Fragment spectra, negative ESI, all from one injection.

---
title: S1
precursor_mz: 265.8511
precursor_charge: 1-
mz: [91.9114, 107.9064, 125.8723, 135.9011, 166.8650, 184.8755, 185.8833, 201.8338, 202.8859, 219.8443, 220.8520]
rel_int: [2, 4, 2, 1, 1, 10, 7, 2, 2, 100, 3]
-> Likely inorganic or metal-containing ion. It comes off at 27 s. Collision energy 35.

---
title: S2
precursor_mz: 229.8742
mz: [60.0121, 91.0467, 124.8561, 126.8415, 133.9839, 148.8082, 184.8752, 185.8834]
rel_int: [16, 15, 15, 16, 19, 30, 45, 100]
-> Likely inorganic or metal-containing ion. A better scan would help confirm this. It comes off at 27 s. Collision energy 35.

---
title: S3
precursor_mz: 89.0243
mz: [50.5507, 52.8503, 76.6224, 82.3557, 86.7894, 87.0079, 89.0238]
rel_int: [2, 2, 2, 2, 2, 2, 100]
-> The ion is C3H5O3-. A better scan would help confirm this. It comes off at 28 s. Collision energy 35.

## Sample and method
Species: Homo sapiens
Acquired on: Thermo Fusion Tribrid Orbitrap
Material: colon biopsy
Treatment: none (non-IBD control)
Clinical group: non-IBD control
Sample: factor: Control; sample source: Biopsy; chromatography: Reversed phase; ACQUITY UPLC CSH C18 (100 x 1 mm, 1.7 um)
Project: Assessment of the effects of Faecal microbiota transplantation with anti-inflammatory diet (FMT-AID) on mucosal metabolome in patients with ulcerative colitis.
